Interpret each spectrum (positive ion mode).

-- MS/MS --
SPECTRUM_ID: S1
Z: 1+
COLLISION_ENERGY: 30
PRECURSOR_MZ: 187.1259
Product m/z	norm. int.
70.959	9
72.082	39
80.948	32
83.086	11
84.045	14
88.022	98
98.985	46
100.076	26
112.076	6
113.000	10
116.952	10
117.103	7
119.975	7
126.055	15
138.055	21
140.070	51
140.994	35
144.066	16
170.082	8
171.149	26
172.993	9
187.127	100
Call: Small ions: 83.086 C6H11+. Eluted at 1.4 min.

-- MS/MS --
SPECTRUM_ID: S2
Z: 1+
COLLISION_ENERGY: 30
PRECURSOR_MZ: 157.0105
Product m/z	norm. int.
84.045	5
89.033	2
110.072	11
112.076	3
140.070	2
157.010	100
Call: No confident match or formula. Eluted at 1.4 min.

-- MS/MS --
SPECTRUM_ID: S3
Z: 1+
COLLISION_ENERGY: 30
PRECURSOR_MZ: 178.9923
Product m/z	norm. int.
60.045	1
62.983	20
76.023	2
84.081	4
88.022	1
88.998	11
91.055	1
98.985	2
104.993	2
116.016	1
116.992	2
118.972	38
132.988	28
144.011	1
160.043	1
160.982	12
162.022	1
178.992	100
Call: Neutral losses: H2O to 160.982, CH2O2 to 132.988, C2H4O2 to 118.972. Eluted at 1.4 min.

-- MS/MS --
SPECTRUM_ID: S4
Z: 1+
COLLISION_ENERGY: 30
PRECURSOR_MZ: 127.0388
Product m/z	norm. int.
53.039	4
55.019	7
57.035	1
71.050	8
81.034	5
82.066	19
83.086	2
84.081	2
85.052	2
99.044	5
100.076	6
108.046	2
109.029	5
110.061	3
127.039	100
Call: Neutral losses: H2O to 109.029, CO to 99.044, CH2O2 to 81.034, C2H2O3 to 53.039. Small ions: 99.044 C5H7O2+, 81.034 C5H5O+, 71.050 C4H7O+. Eluted at 1.5 min.

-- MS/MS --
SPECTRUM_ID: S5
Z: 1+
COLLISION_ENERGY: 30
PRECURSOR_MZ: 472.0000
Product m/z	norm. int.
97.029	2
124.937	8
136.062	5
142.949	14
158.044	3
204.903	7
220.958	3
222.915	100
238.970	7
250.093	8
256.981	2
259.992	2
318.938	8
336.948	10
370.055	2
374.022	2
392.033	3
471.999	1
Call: Likely inorganic or metal-containing ion. Estimated probability 0.80. Eluted at 1.4 min.

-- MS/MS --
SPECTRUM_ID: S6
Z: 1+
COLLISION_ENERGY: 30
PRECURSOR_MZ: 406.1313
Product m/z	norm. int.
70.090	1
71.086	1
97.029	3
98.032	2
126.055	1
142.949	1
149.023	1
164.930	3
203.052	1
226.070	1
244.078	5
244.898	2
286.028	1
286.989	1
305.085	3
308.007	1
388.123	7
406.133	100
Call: Neutral losses: H2O to 388.123, C6H12O6 to 226.070. Likely Gal.beta.1-4GlcNAc, CC(=O)NC1C(O)OC(CO)C(OC2OC(CO)C(O)C(O)C2O)C1O or a close isomer (C14H25NO11, [M+Na]+). Eluted at 1.4 min.

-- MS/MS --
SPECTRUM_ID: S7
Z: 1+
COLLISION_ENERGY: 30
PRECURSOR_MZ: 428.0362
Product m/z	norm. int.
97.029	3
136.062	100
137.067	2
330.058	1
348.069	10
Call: [M+H]+ of C10H15N5O10P2; best candidate, uncertain: Adenosine 5'-diphosphate, Nc1ncnc2c1ncn2C1OC(COP(=O)(O)OP(=O)(O)O)C(O)C1O. Estimated probability 0.69. Eluted at 1.4 min.
Structure candidates for C10H15N5O10P2 [M+H]+, most likely first: 69% Adenosine 5'-diphosphate, Nc1ncnc2c1ncn2C1OC(COP(=O)(O)OP(=O)(O)O)C(O)C1O; 5% Adenosine 3',5'-diphosphate, Nc1ncnc2c1ncn2C1OC(COP(=O)(O)O)C(OP(=O)(O)O)C1O; 26% none of these

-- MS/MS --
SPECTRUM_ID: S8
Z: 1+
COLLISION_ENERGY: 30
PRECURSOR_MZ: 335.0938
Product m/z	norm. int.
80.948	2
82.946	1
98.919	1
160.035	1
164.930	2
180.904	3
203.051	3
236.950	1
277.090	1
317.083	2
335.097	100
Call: Likely formula C11H20O10 ([M+Na]+, ion C11H20NaO10+). Eluted at 1.4 min.

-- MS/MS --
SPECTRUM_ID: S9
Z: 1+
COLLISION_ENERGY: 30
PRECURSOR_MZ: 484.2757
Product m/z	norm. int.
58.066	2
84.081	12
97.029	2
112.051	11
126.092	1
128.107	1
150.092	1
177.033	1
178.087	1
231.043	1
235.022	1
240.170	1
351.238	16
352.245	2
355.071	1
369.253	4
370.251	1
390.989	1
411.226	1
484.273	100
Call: Small ions: 112.051 C4H6N3O+, 97.029 C5H5O2+, 84.081 C5H10N+. Possible markers: 84.081 (lysine or pipecolate immonium). Formula candidates: C22H38N5O7+ (79% of fragment height). Eluted at 1.5 min.

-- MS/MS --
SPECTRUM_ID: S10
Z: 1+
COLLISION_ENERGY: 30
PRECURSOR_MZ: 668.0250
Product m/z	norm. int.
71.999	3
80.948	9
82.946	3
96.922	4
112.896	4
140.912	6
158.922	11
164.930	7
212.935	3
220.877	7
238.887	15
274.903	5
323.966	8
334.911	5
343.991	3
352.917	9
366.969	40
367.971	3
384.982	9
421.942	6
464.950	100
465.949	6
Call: Likely inorganic or metal-containing ion. Estimated probability 0.80. Eluted at 1.4 min.

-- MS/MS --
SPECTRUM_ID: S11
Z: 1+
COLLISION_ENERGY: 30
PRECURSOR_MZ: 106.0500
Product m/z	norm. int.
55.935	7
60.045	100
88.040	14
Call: Neutral losses: H2O to 88.040, CH2O2 to 60.045. Ion formula probably C3H8NO3+. Estimated probability 0.86. Eluted at 1.4 min.
Structure candidates for C3H7NO3 [M+H]+, most likely first: 16% SERINE, NC(CO)C(=O)O; 7% 1-amino-1,3-dihydroxypropan-2-one, NC(O)C(=O)CO; 6% 2,2-dihydroxypropanamide, CC(O)(O)C(N)=O; 3% 2-amino-2-hydroxypropanoic acid, CC(N)(O)C(=O)O; 68% none of these

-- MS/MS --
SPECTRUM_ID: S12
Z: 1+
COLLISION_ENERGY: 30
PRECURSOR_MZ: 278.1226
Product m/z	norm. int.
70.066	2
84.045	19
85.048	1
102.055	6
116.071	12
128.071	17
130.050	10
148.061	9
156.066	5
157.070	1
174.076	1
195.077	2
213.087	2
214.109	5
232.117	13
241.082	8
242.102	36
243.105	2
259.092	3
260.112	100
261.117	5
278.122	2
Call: Neutral losses: C6H10O5 to 116.071. Ion formula probably C11H20NO7+. This spectrum alone may not be enough to confirm it. Eluted at 1.4 min.

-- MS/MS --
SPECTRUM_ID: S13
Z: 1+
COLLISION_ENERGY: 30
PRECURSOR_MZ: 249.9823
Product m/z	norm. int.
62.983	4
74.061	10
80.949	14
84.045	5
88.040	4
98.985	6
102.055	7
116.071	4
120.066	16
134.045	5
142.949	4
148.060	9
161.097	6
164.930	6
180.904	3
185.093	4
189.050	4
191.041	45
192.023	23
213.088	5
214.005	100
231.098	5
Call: No annotation. Eluted at 1.4 min.

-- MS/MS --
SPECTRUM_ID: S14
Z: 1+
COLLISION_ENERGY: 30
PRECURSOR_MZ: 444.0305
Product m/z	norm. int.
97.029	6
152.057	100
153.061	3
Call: Tentatively Guanosine diphosphate, Nc1nc(=O)c2ncn(C3OC(COP(=O)(O)OP(=O)(O)O)C(O)C3O)c2[nH]1 or a related isomer (C10H15N5O11P2, [M+H]+). Likely class: Purine nucleotides. Estimated probability 0.67. Eluted at 1.4 min.
Structure candidates for C10H15N5O11P2 [M+H]+, most likely first: 40% Guanosine diphosphate, Nc1nc(=O)c2ncn(C3OC(COP(=O)(O)OP(=O)(O)O)C(O)C3O)c2[nH]1; 4% N=C1c2ncn(C3OC(COP(=O)(O)OP(=O)(O)O)C(O)C3O)c2NC2ON12; 56% none of these

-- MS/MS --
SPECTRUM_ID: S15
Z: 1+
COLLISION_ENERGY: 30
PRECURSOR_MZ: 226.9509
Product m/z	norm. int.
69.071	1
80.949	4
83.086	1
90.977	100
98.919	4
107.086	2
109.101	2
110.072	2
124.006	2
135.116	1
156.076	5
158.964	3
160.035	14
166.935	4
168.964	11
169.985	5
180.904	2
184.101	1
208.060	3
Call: Likely inorganic or metal-containing ion. Estimated probability 0.80. Eluted at 1.4 min.

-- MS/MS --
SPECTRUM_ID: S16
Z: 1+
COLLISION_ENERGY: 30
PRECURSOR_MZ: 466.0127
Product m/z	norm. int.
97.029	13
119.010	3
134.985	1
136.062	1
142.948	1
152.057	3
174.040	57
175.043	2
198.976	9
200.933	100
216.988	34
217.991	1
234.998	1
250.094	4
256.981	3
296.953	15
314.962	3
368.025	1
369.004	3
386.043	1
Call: Ion formula C10H15N5NaO11P2+; adduct and structure open. Estimated probability 0.97. Eluted at 1.4 min.

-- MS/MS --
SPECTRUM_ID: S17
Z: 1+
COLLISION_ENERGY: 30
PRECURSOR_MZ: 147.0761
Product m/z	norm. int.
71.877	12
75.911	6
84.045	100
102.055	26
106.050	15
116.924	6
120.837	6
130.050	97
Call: Neutral losses: NH3 to 130.050, CH3NO to 102.055. [M+H]+ of C5H10N2O3, probably Glutamine, NC(=O)CCC(N)C(=O)O. Estimated probability 0.90. Eluted at 1.5 min.
Structure candidates for C5H10N2O3 [M+H]+, most likely first: 90% Glutamine, NC(=O)CCC(N)C(=O)O; 10% none of these

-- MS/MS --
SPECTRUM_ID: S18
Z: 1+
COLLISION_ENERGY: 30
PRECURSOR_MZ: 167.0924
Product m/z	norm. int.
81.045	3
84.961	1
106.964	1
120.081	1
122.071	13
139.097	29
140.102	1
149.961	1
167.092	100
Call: Neutral losses: CO to 139.097, CH3NO to 122.071. Ion formula probably C7H11N4O+. This spectrum alone may not be enough to confirm it. Eluted at 1.5 min.

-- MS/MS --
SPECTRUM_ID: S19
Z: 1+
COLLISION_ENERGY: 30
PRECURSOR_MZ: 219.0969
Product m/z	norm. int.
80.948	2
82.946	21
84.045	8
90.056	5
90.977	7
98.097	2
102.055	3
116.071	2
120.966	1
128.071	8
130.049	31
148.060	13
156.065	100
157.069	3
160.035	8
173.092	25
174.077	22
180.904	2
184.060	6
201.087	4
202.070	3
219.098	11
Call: Neutral losses: CH3NO to 174.077, CH2O2 to 173.092. Ion formula C8H15N2O5+; adduct and structure open. This scan alone may not settle the call. Eluted at 1.3 min.

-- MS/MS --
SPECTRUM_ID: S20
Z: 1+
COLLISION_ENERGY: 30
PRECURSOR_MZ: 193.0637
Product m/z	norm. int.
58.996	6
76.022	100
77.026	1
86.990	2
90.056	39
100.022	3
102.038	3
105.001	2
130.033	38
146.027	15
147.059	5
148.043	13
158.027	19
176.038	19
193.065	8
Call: Neutral losses: NH3 to 176.038, H2O + NH3 to 158.027, CH3NO to 148.043. Tentatively Cysteinyl-Alanine, CC(NC(=O)C(N)CS)C(=O)O or a related isomer (C6H12N2O3S, [M+H]+). Likely class: Carboxylic acids and derivatives. Estimated probability 0.53. Eluted at 1.4 min.
Structure candidates for C6H12N2O3S [M+H]+, most likely first: 53% Cysteinyl-Alanine, CC(NC(=O)C(N)CS)C(=O)O; 47% none of these

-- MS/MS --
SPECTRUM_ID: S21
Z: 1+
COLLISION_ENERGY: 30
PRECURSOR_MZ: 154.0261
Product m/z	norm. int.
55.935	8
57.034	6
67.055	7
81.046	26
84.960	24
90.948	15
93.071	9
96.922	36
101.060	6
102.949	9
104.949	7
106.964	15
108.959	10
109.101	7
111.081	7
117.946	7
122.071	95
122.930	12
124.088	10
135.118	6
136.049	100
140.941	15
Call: Ion formula probably C5H9KNO2+. Another ion of the same compound would help confirm this. Much of the strong signal is not assigned to this ion. Eluted at 1.4 min.

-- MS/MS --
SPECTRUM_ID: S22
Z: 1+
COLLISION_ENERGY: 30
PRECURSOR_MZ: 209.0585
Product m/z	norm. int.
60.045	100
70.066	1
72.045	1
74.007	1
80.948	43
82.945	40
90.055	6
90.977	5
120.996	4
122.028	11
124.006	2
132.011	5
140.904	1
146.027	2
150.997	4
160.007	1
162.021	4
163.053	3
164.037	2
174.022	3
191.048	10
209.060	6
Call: Tentatively Ser-Cys, NC(CO)C(=O)NC(CS)C(=O)O or a related isomer (C6H12N2O4S, [M+H]+). Estimated probability 0.64. Eluted at 1.3 min.
Structure candidates for C6H12N2O4S [M+H]+, most likely first: 64% Ser-Cys, NC(CO)C(=O)NC(CS)C(=O)O; 36% none of these

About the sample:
Organism or sample type: Homo sapiens
Mass spectrometer: Agilent 6545 QTOF
Material: breast cancer cells
Strain: MDA-MB-231
Extract: 80% methanol
Genotype: control (empty vector)
This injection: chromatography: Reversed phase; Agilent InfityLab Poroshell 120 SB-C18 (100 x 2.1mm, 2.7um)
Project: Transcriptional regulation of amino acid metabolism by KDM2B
